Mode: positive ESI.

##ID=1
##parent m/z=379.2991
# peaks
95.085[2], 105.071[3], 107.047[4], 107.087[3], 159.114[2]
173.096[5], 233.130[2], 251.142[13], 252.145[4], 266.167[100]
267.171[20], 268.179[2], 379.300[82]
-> Tentative composition C27H39O+. A better scan would help confirm this. tR 9.5 min.
Annotated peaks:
  107.047 = C7H7O+
  173.096 = C12H13O+
  251.142 = C18H19O+
  379.300 = precursor

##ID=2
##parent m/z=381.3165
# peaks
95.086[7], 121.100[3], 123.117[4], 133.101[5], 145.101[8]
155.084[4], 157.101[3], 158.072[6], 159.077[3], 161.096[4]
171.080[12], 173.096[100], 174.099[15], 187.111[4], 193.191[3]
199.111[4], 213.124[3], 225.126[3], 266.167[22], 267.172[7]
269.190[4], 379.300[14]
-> Tentative composition C27H41O+. This ion alone may not settle the call. tR 9.5 min.
Annotated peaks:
  95.086 = C7H11+
  133.101 = C10H13+
  145.101 = C11H13+
  171.080 = C12H11O+
  173.096 = C12H13O+
  199.111 = C14H15O+
  269.190 = C19H25O+

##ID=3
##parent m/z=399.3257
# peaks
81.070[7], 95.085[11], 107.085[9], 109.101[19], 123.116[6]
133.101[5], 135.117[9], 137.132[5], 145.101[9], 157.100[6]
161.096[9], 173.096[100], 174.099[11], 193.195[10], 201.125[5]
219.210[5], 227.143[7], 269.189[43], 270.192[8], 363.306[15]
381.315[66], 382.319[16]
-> Ion formula C27H43O2+; adduct and structure open. Likely class: Steroids and steroid derivatives. A better scan would help confirm this. tR 9.5 min.
Candidates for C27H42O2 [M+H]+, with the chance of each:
  CC(C)CCCC(C)C1CCC2C3=C(CCC21C)C1(C)CCC(O)CC1=CC3=O 0.10
  CC(C)CCCC(C)C1CCC2C3C=CC4=CC(=O)C(O)CC4(C)C3CCC12C 0.03
  other 0.87
Annotated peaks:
  81.070 = C6H9+
  95.085 = C7H11+
  107.085 = C8H11+
  109.101 = C8H13+
  123.116 = C9H15+
  133.101 = C10H13+
  135.117 = C10H15+
  137.132 = C10H17+
  145.101 = C11H13+
  157.100 = C12H13+
  161.096 = C11H13O+
  173.096 = C12H13O+
  193.195 = C14H25+
  201.125 = C14H17O+
  219.210 = C16H27+
  227.143 = C16H19O+
  269.189 = C19H25O+
  363.306 = C27H39+
  381.315 = C27H41O+

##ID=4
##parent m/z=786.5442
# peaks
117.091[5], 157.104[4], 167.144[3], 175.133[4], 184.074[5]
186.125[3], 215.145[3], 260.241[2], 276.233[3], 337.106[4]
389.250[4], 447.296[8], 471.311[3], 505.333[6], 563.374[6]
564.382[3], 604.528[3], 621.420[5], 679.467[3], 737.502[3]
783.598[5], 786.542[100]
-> Tentatively the lipid PC O-36:6 (C44H78NO7P, [M+Na]+). This ion alone may not settle the call. tR 9.7 min.
Annotated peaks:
  117.091 = C6H13O2+
  167.144 = C11H19O+
  175.133 = C9H19O3+
  276.233 = C18H30NO+
  786.542 = precursor

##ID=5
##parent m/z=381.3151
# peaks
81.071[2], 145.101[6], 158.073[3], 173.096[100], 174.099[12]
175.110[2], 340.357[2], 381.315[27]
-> Tentative composition C27H41O+. tR 9.8 min.
Candidates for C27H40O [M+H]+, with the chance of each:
  CC(C)CCCC(C)C1CCC2C3=C(CCC21C)C1(C)CCC(=O)C=C1C=C3 (in silico) 0.14
  other 0.86
Annotated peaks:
  145.101 = C11H13+
  173.096 = C12H13O+
  381.315 = precursor

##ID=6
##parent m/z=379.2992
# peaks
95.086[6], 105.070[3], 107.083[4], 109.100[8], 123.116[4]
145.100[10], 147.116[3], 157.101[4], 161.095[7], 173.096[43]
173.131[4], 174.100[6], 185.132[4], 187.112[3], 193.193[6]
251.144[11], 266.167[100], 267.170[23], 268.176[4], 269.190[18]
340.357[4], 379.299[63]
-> Tentative composition C27H39O+. A better scan would help confirm this. tR 9.5 min.
Annotated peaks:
  95.086 = C7H11+
  107.083 = C8H11+
  109.100 = C8H13+
  123.116 = C9H15+
  145.100 = C11H13+
  157.101 = C12H13+
  161.095 = C11H13O+
  173.096 = C12H13O+
  185.132 = C14H17+
  193.193 = C14H25+
  251.144 = C18H19O+
  269.190 = C19H25O+
  379.299 = precursor

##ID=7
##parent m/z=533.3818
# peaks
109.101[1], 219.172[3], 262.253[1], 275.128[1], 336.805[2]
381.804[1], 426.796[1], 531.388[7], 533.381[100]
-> Tentative composition C30H54NaO6+. This ion alone may not settle the call. tR 9.5 min.

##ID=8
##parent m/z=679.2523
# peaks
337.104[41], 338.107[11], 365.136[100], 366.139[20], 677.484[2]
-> Ranked ion formulas (unconfirmed): C31H44NaO15+ 0.09. tR 9.8 min.

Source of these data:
Species: Homo sapiens
Acquired on: maXis
Preparation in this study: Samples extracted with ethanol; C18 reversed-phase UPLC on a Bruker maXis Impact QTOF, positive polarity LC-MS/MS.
Method: C18 RP-UPLC maXis Impact positive mode
Clinical group: healthy late preterm infant
Material: feces
Tags: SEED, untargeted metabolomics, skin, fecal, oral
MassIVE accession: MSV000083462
